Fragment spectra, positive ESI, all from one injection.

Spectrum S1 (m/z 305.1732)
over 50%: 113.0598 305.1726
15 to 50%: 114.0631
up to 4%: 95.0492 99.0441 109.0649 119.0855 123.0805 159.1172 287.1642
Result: Tentative composition C16H26NaO4+. This ion alone may not settle the call. Elutes at 8.6 min.
Assigned peaks: 305.1726: C16H26NaO4+ (precursor); 113.0598: C6H9O2+; 109.0649: C7H9O+; 95.0492: C6H7O+

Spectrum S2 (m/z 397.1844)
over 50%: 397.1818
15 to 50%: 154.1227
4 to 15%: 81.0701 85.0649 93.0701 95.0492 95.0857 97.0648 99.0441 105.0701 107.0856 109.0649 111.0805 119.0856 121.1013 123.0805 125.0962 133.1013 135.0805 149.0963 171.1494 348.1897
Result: Tentative composition C18H30NaO8+. The call may need more than this one scan. Elutes at 8.6 min.
Assigned peaks: 397.1818: C18H30NaO8+ (precursor); 125.0962: C8H13O+; 119.0856: C9H11+; 111.0805: C7H11O+; 109.0649: C7H9O+; 107.0856: C8H11+; 105.0701: C8H9+; 99.0441: C5H7O2+; 97.0648: C6H9O+; 95.0857: C7H11+; 95.0492: C6H7O+; 93.0701: C7H9+; 85.0649: C5H9O+; 81.0701: C6H9+

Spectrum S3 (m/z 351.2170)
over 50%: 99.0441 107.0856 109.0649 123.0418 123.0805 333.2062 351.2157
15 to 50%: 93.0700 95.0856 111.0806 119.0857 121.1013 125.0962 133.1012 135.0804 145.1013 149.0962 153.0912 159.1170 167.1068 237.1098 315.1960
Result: Likely formula C20H30O5 ([M+H]+, ion C20H31O5+). Elutes at 8.7 min.
Assigned peaks: 351.2157: C20H31O5+ (precursor); 333.2062: C20H29O4+ (loss of H2O); 315.1960: C20H27O3+ (loss of 2 H2O); 167.1068: C10H15O2+; 159.1170: C12H15+; 153.0912: C9H13O2+; 145.1013: C11H13+; 125.0962: C8H13O+; 119.0857: C9H11+; 111.0806: C7H11O+; 109.0649: C7H9O+; 107.0856: C8H11+; 99.0441: C5H7O2+; 95.0856: C7H11+; 93.0700: C7H9+

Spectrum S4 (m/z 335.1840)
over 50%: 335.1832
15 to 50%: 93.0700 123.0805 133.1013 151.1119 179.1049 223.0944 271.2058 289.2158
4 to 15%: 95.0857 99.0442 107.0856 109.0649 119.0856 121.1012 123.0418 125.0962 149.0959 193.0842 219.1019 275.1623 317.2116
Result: Tentative composition C17H28NaO5+. Elutes at 8.9 min.
Assigned peaks: 335.1832: C17H28NaO5+ (precursor); 275.1623: C15H24NaO3+ (loss of C2H4O2); 223.0944: C10H16NaO4+; 193.0842: C9H14NaO3+; 179.1049: C9H16NaO2+; 151.1119: C10H15O+; 125.0962: C8H13O+; 123.0418: C5H8NaO2+; 119.0856: C9H11+; 109.0649: C7H9O+; 107.0856: C8H11+; 99.0442: C5H7O2+; 95.0857: C7H11+; 93.0700: C7H9+

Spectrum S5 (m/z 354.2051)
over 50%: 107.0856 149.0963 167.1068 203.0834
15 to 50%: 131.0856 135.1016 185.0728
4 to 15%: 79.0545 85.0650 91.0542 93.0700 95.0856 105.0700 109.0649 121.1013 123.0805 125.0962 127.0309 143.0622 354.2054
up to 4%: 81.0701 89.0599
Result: Small ions: 167.1068 C10H15O2+, 135.1016 C6H15O3+, 131.0856 C10H11+, 109.0649 C7H9O+, 107.0856 C8H11+, 105.0700 C8H9+, 93.0700 C7H9+, 85.0650 C5H9O+, 79.0545 C6H7+. Elutes at 9.0 min.

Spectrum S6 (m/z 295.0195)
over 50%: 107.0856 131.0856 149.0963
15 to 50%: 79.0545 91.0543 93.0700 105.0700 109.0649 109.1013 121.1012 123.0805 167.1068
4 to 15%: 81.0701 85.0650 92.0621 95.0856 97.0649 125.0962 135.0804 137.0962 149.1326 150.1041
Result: Small ions: 109.0649 C7H9O+, 97.0649 C6H9O+, 93.0700 C7H9+, 91.0543 C7H7+, 85.0650 C5H9O+, 81.0701 C6H9+, 79.0545 C6H7+. Often a marker: 91.0543 (benzyl or tropylium); isomers are possible. Elutes at 9.2 min.

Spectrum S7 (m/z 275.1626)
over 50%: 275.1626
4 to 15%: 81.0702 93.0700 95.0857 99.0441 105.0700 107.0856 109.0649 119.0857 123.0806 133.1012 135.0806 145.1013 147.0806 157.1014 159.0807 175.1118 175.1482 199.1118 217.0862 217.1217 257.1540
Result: Tentative composition C15H24NaO3+. This ion alone may not settle the call. Elutes at 9.2 min.
Assigned peaks: 275.1626: C15H24NaO3+ (precursor); 175.1482: C13H19+; 175.1118: C12H15O+; 157.1014: C12H13+; 147.0806: C10H11O+; 145.1013: C11H13+; 119.0857: C9H11+; 109.0649: C7H9O+; 107.0856: C8H11+; 105.0700: C8H9+; 99.0441: C5H7O2+; 95.0857: C7H11+; 93.0700: C7H9+; 81.0702: C6H9+

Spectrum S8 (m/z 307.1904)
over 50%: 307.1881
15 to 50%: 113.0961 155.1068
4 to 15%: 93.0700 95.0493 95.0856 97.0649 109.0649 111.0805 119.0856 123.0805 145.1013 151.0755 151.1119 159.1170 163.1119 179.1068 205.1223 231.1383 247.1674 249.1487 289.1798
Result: Losses from the precursor: H2O to 289.1798. Candidate ion formulas, none certain: C18H27O4+ (score 0.89, explains 95%). If C18H27O4+: main product ions: 289.1798 C18H25O3+, 249.1487 C15H21O3+, 231.1383 C15H19O2+, 205.1223 C13H17O2+, 179.1068 C11H15O2+, 163.1119 C11H15O+, 159.1170 C12H15+, 155.1068 C9H15O2+, 151.1119 C10H15O+, 151.0755 C9H11O2+, 145.1013 C11H13+, 119.0856 C9H11+, 113.0961 C7H13O+, 111.0805 C7H11O+, 109.0649 C7H9O+, 97.0649 C6H9O+, 95.0856 C7H11+, 95.0493 C6H7O+, 93.0700 C7H9+. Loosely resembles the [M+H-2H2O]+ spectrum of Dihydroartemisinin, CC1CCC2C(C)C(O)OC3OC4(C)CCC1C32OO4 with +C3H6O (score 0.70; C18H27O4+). Elutes at 9.2 min.

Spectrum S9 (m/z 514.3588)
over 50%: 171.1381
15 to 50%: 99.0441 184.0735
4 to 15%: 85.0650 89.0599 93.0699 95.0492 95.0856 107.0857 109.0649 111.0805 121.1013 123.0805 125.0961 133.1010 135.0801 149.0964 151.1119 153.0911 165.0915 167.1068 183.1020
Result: Small ions: 171.1381 C10H19O2+, 167.1068 C10H15O2+, 165.0915 C10H13O2+, 153.0911 C9H13O2+, 151.1119 C10H15O+, 125.0961 C8H13O+, 111.0805 C7H11O+, 109.0649 C7H9O+, 107.0857 C8H11+, 99.0441 C5H7O2+, 95.0856 C7H11+, 95.0492 C6H7O+, 93.0699 C7H9+, 89.0599 C4H9O2+, 85.0650 C5H9O+. Candidate ion formulas, none certain: C24H52NO10+ (score 0.49, explains 100%). Elutes at 9.3 min.

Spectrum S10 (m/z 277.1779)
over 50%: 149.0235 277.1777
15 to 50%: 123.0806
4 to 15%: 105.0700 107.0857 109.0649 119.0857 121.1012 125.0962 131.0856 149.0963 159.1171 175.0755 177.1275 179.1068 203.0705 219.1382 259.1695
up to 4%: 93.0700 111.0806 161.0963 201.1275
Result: Tentative composition C15H26NaO3+. Elutes at 9.3 min.

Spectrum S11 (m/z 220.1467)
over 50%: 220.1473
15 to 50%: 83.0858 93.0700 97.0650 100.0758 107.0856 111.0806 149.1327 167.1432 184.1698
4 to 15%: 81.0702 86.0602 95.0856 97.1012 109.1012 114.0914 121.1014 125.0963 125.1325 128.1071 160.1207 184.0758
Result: Tentative composition C11H23ClNO+. Elutes at 9.4 min.
Assigned peaks: 220.1473: C11H23ClNO+ (precursor); 184.1698: C11H22NO+ (loss of HCl); 128.1071: C7H14NO+ (loss of C4H9Cl); 125.1325: C9H17+ (loss of C2H6ClNO); 114.0914: C6H12NO+; 111.0806: C7H11O+; 109.1012: C8H13+; 107.0856: C8H11+; 100.0758: C5H10NO+; 97.1012: C7H13+; 97.0650: C6H9O+; 95.0856: C7H11+; 93.0700: C7H9+; 86.0602: C4H8NO+; 83.0858: C6H11+; 81.0702: C6H9+

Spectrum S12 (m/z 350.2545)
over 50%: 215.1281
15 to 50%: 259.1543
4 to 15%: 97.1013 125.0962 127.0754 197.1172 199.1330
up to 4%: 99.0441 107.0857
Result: Ion formula C17H36NO6+; adduct and structure open. Elutes at 9.5 min.

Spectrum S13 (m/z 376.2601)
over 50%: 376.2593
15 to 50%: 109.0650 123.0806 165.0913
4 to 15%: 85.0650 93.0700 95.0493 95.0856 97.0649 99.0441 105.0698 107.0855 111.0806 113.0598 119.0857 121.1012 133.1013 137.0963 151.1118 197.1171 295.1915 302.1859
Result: Likely formula C21H33N3O3 ([M+H]+, ion C21H34N3O3+). This scan alone may not settle the call. Elutes at 9.5 min.
Assigned peaks: 376.2593: C21H34N3O3+ (precursor); 302.1859: C17H24N3O2+ (loss of C4H10O); 197.1171: C11H17O3+; 165.0913: C10H13O2+; 151.1118: C10H15O+; 137.0963: C9H13O+; 119.0857: C9H11+; 113.0598: C6H9O2+; 111.0806: C7H11O+; 109.0650: C7H9O+; 107.0855: C8H11+; 105.0698: C8H9+; 99.0441: C5H7O2+; 97.0649: C6H9O+; 95.0856: C7H11+; 95.0493: C6H7O+; 93.0700: C7H9+; 85.0650: C5H9O+
Candidates for C21H33N3O3 [M+H]+, with the chance of each: CC(C)(C)C(=O)Nc1cc(NC(=O)C(C)(C)C)cc(NC(=O)C(C)(C)C)c1: 0.22; not listed: 0.78

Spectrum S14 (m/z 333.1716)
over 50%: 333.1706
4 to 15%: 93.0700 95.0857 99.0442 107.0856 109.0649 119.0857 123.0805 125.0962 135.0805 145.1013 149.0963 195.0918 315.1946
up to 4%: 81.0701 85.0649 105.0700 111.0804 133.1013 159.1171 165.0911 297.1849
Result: Small ions: 165.0911 C10H13O2+, 159.1171 C12H15+, 145.1013 C11H13+, 125.0962 C8H13O+, 119.0857 C9H11+, 111.0804 C7H11O+, 109.0649 C7H9O+, 107.0856 C8H11+, 105.0700 C8H9+, 99.0442 C5H7O2+, 95.0857 C7H11+, 93.0700 C7H9+, 85.0649 C5H9O+, 81.0701 C6H9+. Elutes at 9.5 min.

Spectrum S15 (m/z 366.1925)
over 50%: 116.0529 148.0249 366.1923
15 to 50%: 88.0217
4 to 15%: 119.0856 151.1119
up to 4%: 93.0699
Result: Small ions: 151.1119 C10H15O+, 119.0856 C9H11+. Elutes at 9.6 min.

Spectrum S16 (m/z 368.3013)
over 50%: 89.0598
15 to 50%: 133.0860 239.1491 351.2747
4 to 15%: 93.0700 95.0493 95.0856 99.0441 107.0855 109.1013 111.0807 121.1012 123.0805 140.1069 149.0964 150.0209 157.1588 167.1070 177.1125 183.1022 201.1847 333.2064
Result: Tentatively 3,6,9,12,15-Pentaoxatricosan-1-ol, CCCCCCCCOCCOCCOCCOCCOCCO or a related isomer (C18H38O6, [M+NH4]+). Elutes at 9.6 min.
Assigned peaks: 351.2747: C18H39O6+ (loss of NH3); 239.1491: C10H23O6+; 201.1847: C12H25O2+; 183.1022: C10H15O3+; 177.1125: C8H17O4+; 167.1070: C10H15O2+; 157.1588: C10H21O+; 111.0807: C7H11O+; 109.1013: C8H13+; 107.0855: C8H11+; 99.0441: C5H7O2+; 95.0856: C7H11+; 95.0493: C6H7O+; 93.0700: C7H9+; 89.0598: C4H9O2+
Candidates for C18H38O6 [M+NH4]+, with the chance of each: 3,6,9,12,15-Pentaoxatricosan-1-ol, CCCCCCCCOCCOCCOCCOCCOCCO: 0.37; CCC(C)CCCCOCCOCCOCCOCCOCCO: 0.03; not listed: 0.60

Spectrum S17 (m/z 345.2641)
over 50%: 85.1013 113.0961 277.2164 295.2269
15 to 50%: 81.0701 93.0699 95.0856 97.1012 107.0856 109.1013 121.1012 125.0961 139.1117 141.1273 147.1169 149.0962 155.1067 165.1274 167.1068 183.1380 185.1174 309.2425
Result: Tentatively the lipid FA 18:1;O3 methyl ester (C19H36O5, [M+H]+). Elutes at 9.6 min.
Assigned peaks: 309.2425: C19H33O3+ (loss of 2 H2O); 295.2269: C18H31O3+ (loss of CH6O2); 277.2164: C18H29O2+ (loss of CH8O3); 185.1174: C10H17O3+; 183.1380: C11H19O2+; 167.1068: C10H15O2+; 165.1274: C11H17O+; 155.1067: C9H15O2+; 147.1169: C11H15+; 141.1273: C9H17O+; 139.1117: C9H15O+; 125.0961: C8H13O+; 113.0961: C7H13O+; 109.1013: C8H13+; 107.0856: C8H11+; 97.1012: C7H13+; 95.0856: C7H11+; 93.0699: C7H9+; 85.1013: C6H13+; 81.0701: C6H9+

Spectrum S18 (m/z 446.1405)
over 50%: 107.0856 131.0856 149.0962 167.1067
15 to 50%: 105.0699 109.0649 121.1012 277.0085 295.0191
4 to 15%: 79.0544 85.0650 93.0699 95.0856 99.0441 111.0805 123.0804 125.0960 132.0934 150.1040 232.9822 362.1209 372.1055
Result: Small ions: 167.1067 C10H15O2+, 131.0856 C10H11+, 125.0960 C8H13O+, 111.0805 C7H11O+, 109.0649 C7H9O+, 107.0856 C8H11+, 105.0699 C8H9+, 99.0441 C5H7O2+, 95.0856 C7H11+, 93.0699 C7H9+, 85.0650 C5H9O+, 79.0544 C6H7+. Elutes at 9.7 min.

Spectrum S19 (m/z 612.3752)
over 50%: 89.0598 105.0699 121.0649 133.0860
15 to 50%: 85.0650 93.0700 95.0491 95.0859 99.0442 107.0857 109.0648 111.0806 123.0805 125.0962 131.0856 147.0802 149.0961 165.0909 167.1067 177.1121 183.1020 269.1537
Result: Tentative composition C32H54NO10+. The call may need more than this one scan. Elutes at 9.7 min.
Assigned peaks: 269.1537: C18H21O2+; 183.1020: C10H15O3+; 177.1121: C8H17O4+; 167.1067: C10H15O2+; 165.0909: C10H13O2+; 147.0802: C10H11O+; 131.0856: C10H11+; 125.0962: C8H13O+; 121.0649: C8H9O+; 111.0806: C7H11O+; 109.0648: C7H9O+; 107.0857: C8H11+; 105.0699: C8H9+; 99.0442: C5H7O2+; 95.0859: C7H11+; 95.0491: C6H7O+; 93.0700: C7H9+; 89.0598: C4H9O2+; 85.0650: C5H9O+

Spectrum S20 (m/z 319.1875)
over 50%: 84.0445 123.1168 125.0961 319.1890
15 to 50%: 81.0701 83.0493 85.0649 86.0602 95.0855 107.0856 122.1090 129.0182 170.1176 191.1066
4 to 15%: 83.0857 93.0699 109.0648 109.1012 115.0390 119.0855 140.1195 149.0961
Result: Tentative composition C17H28NaO4+. This ion alone may not settle the call. Elutes at 9.8 min.
Assigned peaks: 319.1890: C17H28NaO4+ (precursor); 191.1066: C12H15O2+; 129.0182: C5H5O4+; 125.0961: C8H13O+; 123.1168: C9H15+; 119.0855: C9H11+; 115.0390: C5H7O3+; 109.1012: C8H13+; 109.0648: C7H9O+; 107.0856: C8H11+; 95.0855: C7H11+; 93.0699: C7H9+; 85.0649: C5H9O+; 83.0857: C6H11+; 83.0493: C5H7O+; 81.0701: C6H9+

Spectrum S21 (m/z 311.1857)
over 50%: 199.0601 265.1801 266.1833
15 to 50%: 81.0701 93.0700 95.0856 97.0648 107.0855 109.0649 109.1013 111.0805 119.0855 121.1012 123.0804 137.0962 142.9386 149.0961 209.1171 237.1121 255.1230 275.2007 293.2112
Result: Likely formula C17H26O5 ([M+H]+, ion C17H27O5+). This scan alone may not settle the call. Elutes at 9.8 min.
Assigned peaks: 265.1801: C16H25O3+ (loss of CH2O2); 255.1230: C13H19O5+ (loss of C4H8); 237.1121: C13H17O4+ (loss of C4H10O); 209.1171: C12H17O3+; 199.0601: C9H11O5+; 137.0962: C9H13O+; 119.0855: C9H11+; 111.0805: C7H11O+; 109.1013: C8H13+; 109.0649: C7H9O+; 107.0855: C8H11+; 97.0648: C6H9O+; 95.0856: C7H11+; 93.0700: C7H9+; 81.0701: C6H9+

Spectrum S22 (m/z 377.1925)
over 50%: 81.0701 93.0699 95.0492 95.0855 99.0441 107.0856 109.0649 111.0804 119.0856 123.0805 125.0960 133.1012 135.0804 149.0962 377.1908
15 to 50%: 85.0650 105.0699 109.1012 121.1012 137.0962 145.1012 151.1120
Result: Tentative composition C19H30NaO6+. This ion alone may not settle the call. Elutes at 9.8 min.
Assigned peaks: 377.1908: C19H30NaO6+ (precursor); 151.1120: C10H15O+; 145.1012: C11H13+; 137.0962: C9H13O+; 125.0960: C8H13O+; 119.0856: C9H11+; 111.0804: C7H11O+; 109.1012: C8H13+; 109.0649: C7H9O+; 107.0856: C8H11+; 105.0699: C8H9+; 99.0441: C5H7O2+; 95.0855: C7H11+; 95.0492: C6H7O+; 93.0699: C7H9+; 85.0650: C5H9O+; 81.0701: C6H9+

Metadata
Source given for the study: environmental samples
Instrument: Q Exactive
Preparation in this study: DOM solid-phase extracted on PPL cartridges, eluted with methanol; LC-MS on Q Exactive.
Sample: material: seawater dissolved organic matter (PPL extract); extract: PPL solid-phase extraction, methanol; setting: water depth 2 m
Title: DOM - Patagonia Fjord
Keywords: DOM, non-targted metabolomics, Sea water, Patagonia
